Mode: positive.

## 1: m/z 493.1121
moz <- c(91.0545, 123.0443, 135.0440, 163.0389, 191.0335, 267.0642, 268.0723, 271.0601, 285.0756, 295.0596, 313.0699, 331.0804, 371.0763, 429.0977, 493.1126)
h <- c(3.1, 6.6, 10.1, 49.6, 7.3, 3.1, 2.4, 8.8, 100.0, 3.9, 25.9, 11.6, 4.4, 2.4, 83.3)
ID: Best ion formula, uncertain: C26H21O10+. Estimated probability 0.82. RT = 6.3 min.
Fragment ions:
- 123.0443 C7H7O2+
- 135.0440 C8H7O2+
- 163.0389 C9H7O3+
- 191.0335 C10H7O4+
- 271.0601 C15H11O5+
- 285.0756 C16H13O5+
- 313.0699 C17H13O6+
- 331.0804 C17H15O7+
- 371.0763 C19H15O8+
- 493.1126 C26H21O10+ precursor
Candidates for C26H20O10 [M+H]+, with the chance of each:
- Salvianolic acid C, O=C(C=Cc1ccc(O)c2oc(-c3ccc(O)c(O)c3)cc12)OC(Cc1ccc(O)c(O)c1)C(=O)O: 0.05
- O=C(O)C=Cc1ccc(OC2Oc3ccc(C=CC(=O)O)cc3OC2c2ccc(O)c(O)c2)c(O)c1: 0.04
- O=C(C=Cc1ccc2c(c1)OC(c1ccc(O)c(O)c1)C(C(=O)O)O2)OC=Cc1ccc(O)c(O)c1: 0.04
- O=C(C=Cc1ccc2c(c1)OC(C(=O)O)C(c1ccc(O)c(O)c1)O2)OC=Cc1ccc(O)c(O)c1: 0.03
- O=C(O)C=Cc1ccc2c(c1)OC(c1ccc(O)c(O)c1)C(c1cc(O)c(O)cc1C=CC(=O)O)O2: 0.03
- none of these: 0.81

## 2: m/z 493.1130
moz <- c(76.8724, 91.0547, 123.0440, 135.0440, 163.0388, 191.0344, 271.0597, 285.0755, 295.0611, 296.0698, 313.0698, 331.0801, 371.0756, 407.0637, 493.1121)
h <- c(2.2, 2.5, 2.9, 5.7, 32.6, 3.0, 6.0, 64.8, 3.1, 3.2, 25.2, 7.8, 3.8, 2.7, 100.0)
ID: Best ion formula, uncertain: C26H21O10+. Estimated probability 0.82. RT = 6.3 min.
Fragment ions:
- 123.0440 C7H7O2+
- 135.0440 C8H7O2+
- 163.0388 C9H7O3+
- 191.0344 C10H7O4+
- 271.0597 C15H11O5+
- 285.0755 C16H13O5+
- 295.0611 C17H11O5+
- 313.0698 C17H13O6+
- 331.0801 C17H15O7+
- 371.0756 C19H15O8+
- 493.1121 C26H21O10+ precursor
Candidates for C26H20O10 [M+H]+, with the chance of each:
- Salvianolic acid C, O=C(C=Cc1ccc(O)c2oc(-c3ccc(O)c(O)c3)cc12)OC(Cc1ccc(O)c(O)c1)C(=O)O: 0.05
- O=C(O)C=Cc1ccc(OC2Oc3ccc(C=CC(=O)O)cc3OC2c2ccc(O)c(O)c2)c(O)c1: 0.04
- O=C(C=Cc1ccc2c(c1)OC(c1ccc(O)c(O)c1)C(C(=O)O)O2)OC=Cc1ccc(O)c(O)c1: 0.04
- O=C(C=Cc1ccc2c(c1)OC(C(=O)O)C(c1ccc(O)c(O)c1)O2)OC=Cc1ccc(O)c(O)c1: 0.03
- O=C(O)C=Cc1ccc2c(c1)OC(c1ccc(O)c(O)c1)C(c1cc(O)c(O)cc1C=CC(=O)O)O2: 0.03
- none of these: 0.81

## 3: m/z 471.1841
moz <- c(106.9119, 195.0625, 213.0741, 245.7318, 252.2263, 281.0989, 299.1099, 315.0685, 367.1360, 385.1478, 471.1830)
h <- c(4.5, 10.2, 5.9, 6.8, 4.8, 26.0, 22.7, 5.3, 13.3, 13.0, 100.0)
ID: [M+Na]+ of C20H32O11, probably CC(O)CC(=O)OC(C)CC(=O)OC(C)CC(=O)OC(C)CC(=O)OC(C)CC(=O)O. Class: Carboxylic acids and derivatives. Estimated probability 0.77. RT = 6.3 min.
Fragment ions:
- 195.0625 C8H12NaO4+
- 213.0741 C8H14NaO5+
- 281.0989 C12H18NaO6+
- 299.1099 C12H20NaO7+
- 315.0685 C11H16NaO9+
- 367.1360 C16H24NaO8+
- 471.1830 C20H32NaO11+ precursor
Candidates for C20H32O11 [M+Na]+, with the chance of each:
- CC(O)CC(=O)OC(C)CC(=O)OC(C)CC(=O)OC(C)CC(=O)OC(C)CC(=O)O: 0.77
- none of these: 0.23

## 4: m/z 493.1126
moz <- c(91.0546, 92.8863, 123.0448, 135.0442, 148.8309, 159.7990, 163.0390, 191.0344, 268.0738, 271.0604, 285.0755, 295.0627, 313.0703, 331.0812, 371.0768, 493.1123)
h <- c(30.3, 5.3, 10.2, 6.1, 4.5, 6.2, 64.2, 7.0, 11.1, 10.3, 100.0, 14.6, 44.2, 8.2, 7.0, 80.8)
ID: Best ion formula, uncertain: C26H21O10+. Estimated probability 0.82. RT = 6.3 min.
Fragment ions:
- 91.0546 C7H7+
- 123.0448 C7H7O2+
- 135.0442 C8H7O2+
- 163.0390 C9H7O3+
- 191.0344 C10H7O4+
- 268.0738 C16H12O4+•
- 271.0604 C15H11O5+
- 285.0755 C16H13O5+
- 313.0703 C17H13O6+
- 331.0812 C17H15O7+
- 371.0768 C19H15O8+
- 493.1123 C26H21O10+ precursor
Candidates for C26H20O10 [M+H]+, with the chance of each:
- Salvianolic acid C, O=C(C=Cc1ccc(O)c2oc(-c3ccc(O)c(O)c3)cc12)OC(Cc1ccc(O)c(O)c1)C(=O)O: 0.05
- O=C(O)C=Cc1ccc(OC2Oc3ccc(C=CC(=O)O)cc3OC2c2ccc(O)c(O)c2)c(O)c1: 0.04
- O=C(C=Cc1ccc2c(c1)OC(c1ccc(O)c(O)c1)C(C(=O)O)O2)OC=Cc1ccc(O)c(O)c1: 0.04
- O=C(C=Cc1ccc2c(c1)OC(C(=O)O)C(c1ccc(O)c(O)c1)O2)OC=Cc1ccc(O)c(O)c1: 0.03
- O=C(O)C=Cc1ccc2c(c1)OC(c1ccc(O)c(O)c1)C(c1cc(O)c(O)cc1C=CC(=O)O)O2: 0.03
- none of these: 0.81

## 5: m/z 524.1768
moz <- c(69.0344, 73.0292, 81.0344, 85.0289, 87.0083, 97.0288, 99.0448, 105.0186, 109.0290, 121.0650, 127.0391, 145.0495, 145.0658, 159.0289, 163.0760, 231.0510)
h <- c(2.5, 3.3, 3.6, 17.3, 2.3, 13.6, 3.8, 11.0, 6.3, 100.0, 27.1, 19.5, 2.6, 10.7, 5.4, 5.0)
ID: C24H30NO12+; most likely C24H26O12 as [M+NH4]+. No structure assigned. Estimated probability 0.89. RT = 6.4 min.
Fragment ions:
- 85.0289 C4H5O2+
- 97.0288 C5H5O2+
- 105.0186 C3H5O4+
- 109.0290 C6H5O2+
- 121.0650 C8H9O+
- 127.0391 C6H7O3+
- 145.0495 C6H9O4+
- 159.0289 C6H7O5+
- 163.0760 C10H11O2+
- 231.0510 C9H11O7+

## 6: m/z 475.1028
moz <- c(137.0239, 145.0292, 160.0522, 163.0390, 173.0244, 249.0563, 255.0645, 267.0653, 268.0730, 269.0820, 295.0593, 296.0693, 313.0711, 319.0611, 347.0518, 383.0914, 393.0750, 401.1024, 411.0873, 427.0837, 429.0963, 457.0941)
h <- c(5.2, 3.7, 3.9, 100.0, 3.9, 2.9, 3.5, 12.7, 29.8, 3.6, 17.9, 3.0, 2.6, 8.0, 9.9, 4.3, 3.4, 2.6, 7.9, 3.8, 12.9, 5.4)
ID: Best ion formula, uncertain: C26H19O9+. Estimated probability 0.51. RT = 6.4 min.
Fragment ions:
- 137.0239 C7H5O3+
- 163.0390 C9H7O3+
- 267.0653 C16H11O4+
- 268.0730 C16H12O4+•
- 295.0593 C17H11O5+
- 319.0611 C19H11O5+
- 383.0914 C24H15O5+
- 411.0873 C25H15O6+
- 429.0963 C25H17O7+
- 457.0941 C26H17O8+

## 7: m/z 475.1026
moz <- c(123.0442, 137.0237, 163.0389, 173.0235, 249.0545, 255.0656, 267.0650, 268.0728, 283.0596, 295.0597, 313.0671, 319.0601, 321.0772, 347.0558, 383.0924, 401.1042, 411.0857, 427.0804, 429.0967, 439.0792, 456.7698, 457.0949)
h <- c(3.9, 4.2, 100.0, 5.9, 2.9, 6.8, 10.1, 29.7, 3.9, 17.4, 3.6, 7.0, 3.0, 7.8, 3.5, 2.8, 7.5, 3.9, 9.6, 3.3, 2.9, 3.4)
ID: Best ion formula, uncertain: C26H19O9+. Estimated probability 0.51. RT = 6.4 min.
Fragment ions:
- 137.0237 C7H5O3+
- 163.0389 C9H7O3+
- 255.0656 C15H11O4+
- 267.0650 C16H11O4+
- 268.0728 C16H12O4+•
- 295.0597 C17H11O5+
- 319.0601 C19H11O5+
- 347.0558 C20H11O6+
- 411.0857 C25H15O6+
- 429.0967 C25H17O7+

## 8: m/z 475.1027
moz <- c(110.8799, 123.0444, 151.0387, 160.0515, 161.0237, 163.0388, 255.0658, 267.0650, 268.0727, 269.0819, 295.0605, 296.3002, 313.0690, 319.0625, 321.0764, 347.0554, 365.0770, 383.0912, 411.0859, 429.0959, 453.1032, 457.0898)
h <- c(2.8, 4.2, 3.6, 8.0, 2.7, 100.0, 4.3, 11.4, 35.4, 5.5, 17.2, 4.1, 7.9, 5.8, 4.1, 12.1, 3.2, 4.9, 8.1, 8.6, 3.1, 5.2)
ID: Best ion formula, uncertain: C26H19O9+. Estimated probability 0.51. RT = 6.4 min.
Fragment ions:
- 123.0444 C7H7O2+
- 163.0388 C9H7O3+
- 255.0658 C15H11O4+
- 267.0650 C16H11O4+
- 268.0727 C16H12O4+•
- 269.0819 C16H13O4+
- 295.0605 C17H11O5+
- 321.0764 C19H13O5+
- 347.0554 C20H11O6+
- 383.0912 C24H15O5+
- 411.0859 C25H15O6+
- 429.0959 C25H17O7+
- 457.0898 C26H17O8+

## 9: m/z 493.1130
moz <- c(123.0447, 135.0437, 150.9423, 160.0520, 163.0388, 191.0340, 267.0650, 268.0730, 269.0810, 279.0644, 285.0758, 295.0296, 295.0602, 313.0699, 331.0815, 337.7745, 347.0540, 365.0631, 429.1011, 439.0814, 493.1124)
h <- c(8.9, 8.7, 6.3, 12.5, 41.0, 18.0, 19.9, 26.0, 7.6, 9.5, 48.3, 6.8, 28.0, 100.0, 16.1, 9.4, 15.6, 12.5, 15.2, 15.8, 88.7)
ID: Best ion formula, uncertain: C26H21O10+. Estimated probability 0.82. RT = 6.4 min.
Fragment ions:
- 123.0447 C7H7O2+
- 135.0437 C8H7O2+
- 160.0520 C10H8O2+•
- 163.0388 C9H7O3+
- 191.0340 C10H7O4+
- 267.0650 C16H11O4+
- 268.0730 C16H12O4+•
- 269.0810 C16H13O4+
- 279.0644 C17H11O4+
- 285.0758 C16H13O5+
- 295.0602 C17H11O5+
- 313.0699 C17H13O6+
- 331.0815 C17H15O7+
- 347.0540 C20H11O6+
- 439.0814 C26H15O7+
- 493.1124 C26H21O10+ precursor
Candidates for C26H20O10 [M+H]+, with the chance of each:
- Salvianolic acid C, O=C(C=Cc1ccc(O)c2oc(-c3ccc(O)c(O)c3)cc12)OC(Cc1ccc(O)c(O)c1)C(=O)O: 0.05
- O=C(O)C=Cc1ccc(OC2Oc3ccc(C=CC(=O)O)cc3OC2c2ccc(O)c(O)c2)c(O)c1: 0.04
- O=C(C=Cc1ccc2c(c1)OC(c1ccc(O)c(O)c1)C(C(=O)O)O2)OC=Cc1ccc(O)c(O)c1: 0.04
- O=C(C=Cc1ccc2c(c1)OC(C(=O)O)C(c1ccc(O)c(O)c1)O2)OC=Cc1ccc(O)c(O)c1: 0.03
- O=C(O)C=Cc1ccc2c(c1)OC(c1ccc(O)c(O)c1)C(c1cc(O)c(O)cc1C=CC(=O)O)O2: 0.03
- none of these: 0.81

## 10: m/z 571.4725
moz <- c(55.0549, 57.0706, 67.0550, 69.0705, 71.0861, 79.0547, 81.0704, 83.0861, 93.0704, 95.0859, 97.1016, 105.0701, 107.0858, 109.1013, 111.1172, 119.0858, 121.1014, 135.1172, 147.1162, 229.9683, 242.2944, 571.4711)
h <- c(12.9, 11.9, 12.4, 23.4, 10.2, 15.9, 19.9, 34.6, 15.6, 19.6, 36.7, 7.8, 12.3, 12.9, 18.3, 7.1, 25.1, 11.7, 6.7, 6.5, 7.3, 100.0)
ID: Best ion formula, uncertain: C37H63O4+. RT = 6.4 min.
Fragment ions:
- 55.0549 C4H7+
- 57.0706 C4H9+
- 67.0550 C5H7+
- 69.0705 C5H9+
- 71.0861 C5H11+
- 79.0547 C6H7+
- 81.0704 C6H9+
- 83.0861 C6H11+
- 93.0704 C7H9+
- 95.0859 C7H11+
- 97.1016 C7H13+
- 105.0701 C8H9+
- 107.0858 C8H11+
- 109.1013 C8H13+
- 111.1172 C8H15+
- 119.0858 C9H11+
- 121.1014 C9H13+
- 135.1172 C10H15+
- 147.1162 C11H15+
- 571.4711 C37H63O4+ precursor

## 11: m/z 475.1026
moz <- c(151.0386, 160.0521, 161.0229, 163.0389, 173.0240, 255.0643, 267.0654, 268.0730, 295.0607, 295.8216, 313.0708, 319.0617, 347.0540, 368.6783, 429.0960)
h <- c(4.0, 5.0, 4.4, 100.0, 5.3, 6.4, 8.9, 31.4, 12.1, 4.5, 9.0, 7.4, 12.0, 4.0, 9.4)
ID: Best ion formula, uncertain: C26H19O9+. Estimated probability 0.51. RT = 6.4 min.
Fragment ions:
- 151.0386 C8H7O3+
- 161.0229 C9H5O3+
- 163.0389 C9H7O3+
- 255.0643 C15H11O4+
- 267.0654 C16H11O4+
- 268.0730 C16H12O4+•
- 295.0607 C17H11O5+
- 313.0708 C17H13O6+
- 319.0617 C19H11O5+
- 347.0540 C20H11O6+
- 429.0960 C25H17O7+

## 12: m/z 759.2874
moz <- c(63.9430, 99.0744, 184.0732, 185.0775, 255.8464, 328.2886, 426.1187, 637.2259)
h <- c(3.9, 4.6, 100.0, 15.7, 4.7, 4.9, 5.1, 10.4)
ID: Candidate ion formulas, none certain: C42H44N2NaO10+, score 0.68. Top candidate: [M+Na]+ of C42H44N2O10. If C42H44N2NaO10+: fragment formulas: 426.1187 C22H20NO8+, 184.0732 C10H11NNaO+. RT = 6.4 min

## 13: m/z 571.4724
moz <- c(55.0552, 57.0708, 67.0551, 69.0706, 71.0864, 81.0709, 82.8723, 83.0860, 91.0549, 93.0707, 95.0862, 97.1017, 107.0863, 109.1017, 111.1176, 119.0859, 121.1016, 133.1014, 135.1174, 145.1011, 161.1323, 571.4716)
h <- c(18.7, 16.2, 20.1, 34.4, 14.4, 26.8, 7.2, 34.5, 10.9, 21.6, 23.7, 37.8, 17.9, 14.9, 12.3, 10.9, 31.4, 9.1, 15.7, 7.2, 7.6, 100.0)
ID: Best ion formula, uncertain: C37H63O4+. RT = 6.4 min.
Fragment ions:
- 55.0552 C4H7+
- 57.0708 C4H9+
- 67.0551 C5H7+
- 69.0706 C5H9+
- 71.0864 C5H11+
- 81.0709 C6H9+
- 83.0860 C6H11+
- 91.0549 C7H7+
- 93.0707 C7H9+
- 95.0862 C7H11+
- 97.1017 C7H13+
- 107.0863 C8H11+
- 109.1017 C8H13+
- 111.1176 C8H15+
- 119.0859 C9H11+
- 121.1016 C9H13+
- 133.1014 C10H13+
- 135.1174 C10H15+
- 145.1011 C11H13+
- 161.1323 C12H17+
- 571.4716 C37H63O4+ precursor

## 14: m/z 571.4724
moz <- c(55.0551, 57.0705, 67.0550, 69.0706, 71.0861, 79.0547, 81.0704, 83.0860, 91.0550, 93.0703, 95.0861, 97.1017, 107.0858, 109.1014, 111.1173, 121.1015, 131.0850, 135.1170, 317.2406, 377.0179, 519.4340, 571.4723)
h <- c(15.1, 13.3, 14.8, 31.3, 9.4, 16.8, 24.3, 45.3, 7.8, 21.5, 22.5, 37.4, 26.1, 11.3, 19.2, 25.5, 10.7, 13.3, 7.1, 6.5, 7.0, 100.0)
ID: Best ion formula, uncertain: C37H63O4+. RT = 6.5 min.
Fragment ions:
- 55.0551 C4H7+
- 57.0705 C4H9+
- 67.0550 C5H7+
- 69.0706 C5H9+
- 71.0861 C5H11+
- 79.0547 C6H7+
- 81.0704 C6H9+
- 83.0860 C6H11+
- 91.0550 C7H7+
- 93.0703 C7H9+
- 95.0861 C7H11+
- 97.1017 C7H13+
- 107.0858 C8H11+
- 109.1014 C8H13+
- 111.1173 C8H15+
- 121.1015 C9H13+
- 131.0850 C10H11+
- 135.1170 C10H15+
- 571.4723 C37H63O4+ precursor

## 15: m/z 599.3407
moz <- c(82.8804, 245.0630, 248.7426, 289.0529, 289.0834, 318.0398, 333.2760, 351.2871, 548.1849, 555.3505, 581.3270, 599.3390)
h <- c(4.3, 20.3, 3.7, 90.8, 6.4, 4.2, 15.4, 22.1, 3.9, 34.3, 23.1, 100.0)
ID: Best ion formula, uncertain: C29H52NaO11+. Another ion of the same compound would help confirm this. Estimated probability 0.60. RT = 6.5 min.
Fragment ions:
- 245.0630 C8H14NaO7+
- 289.0529 C9H14NaO9+
- 333.2760 C20H38NaO2+
- 351.2871 C20H40NaO3+
- 555.3505 C28H52NaO9+
- 581.3270 C29H50NaO10+
- 599.3390 C29H52NaO11+ precursor

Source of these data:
Source: Salvia apiana
Mass spectrometer: Orbitrap Fusion
Setting: botanical garden, adult live plants
Material: leaf
Project: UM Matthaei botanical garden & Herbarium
Tags: Plant peptides
